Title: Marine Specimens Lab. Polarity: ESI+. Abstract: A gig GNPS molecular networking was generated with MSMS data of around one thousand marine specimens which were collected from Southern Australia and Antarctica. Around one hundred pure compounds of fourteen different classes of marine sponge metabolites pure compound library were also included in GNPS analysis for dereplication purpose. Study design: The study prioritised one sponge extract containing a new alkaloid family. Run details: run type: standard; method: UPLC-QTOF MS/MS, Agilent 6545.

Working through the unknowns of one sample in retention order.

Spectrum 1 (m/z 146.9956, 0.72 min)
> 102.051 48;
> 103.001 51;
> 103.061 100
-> Ion formula probably C4H4ClN2O2+. A better scan would help confirm this. Some main peaks are unassigned, so the spectrum may be mixed.

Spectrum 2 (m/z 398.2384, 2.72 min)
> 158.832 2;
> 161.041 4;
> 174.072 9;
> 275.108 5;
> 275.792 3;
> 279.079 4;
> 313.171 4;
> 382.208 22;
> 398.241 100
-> Composition C21H33N3NaO3+; not identified further. Another ion of the same compound would help confirm this.

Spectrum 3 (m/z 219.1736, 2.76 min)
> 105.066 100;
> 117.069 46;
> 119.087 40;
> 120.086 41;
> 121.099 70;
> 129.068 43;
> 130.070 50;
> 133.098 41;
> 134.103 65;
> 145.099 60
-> Ion formula probably C15H23O+. Some main peaks are unassigned, so the spectrum may be mixed.

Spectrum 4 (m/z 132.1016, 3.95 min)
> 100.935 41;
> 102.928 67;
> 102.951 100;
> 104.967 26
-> Composition C6H14NO2+; not identified further. Some main peaks are unassigned, so the spectrum may be mixed.

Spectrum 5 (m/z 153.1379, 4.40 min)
> 109.076 100 (C6H9N2+ (C3H8 lost));
> 110.080 5;
> 111.091 72 (C6H11N2+ (C3H6 lost));
> 112.098 19;
> 123.093 18 (C7H11N2+ (C2H6 lost));
> 124.099 20;
> 125.106 47 (C7H13N2+ (C2H4 lost));
> 126.056 5;
> 137.106 12 (C8H13N2+ (CH4 lost));
> 153.139 31 (C9H17N2+ (precursor))
-> Composition C9H17N2+; not identified further. A better scan would help confirm this.
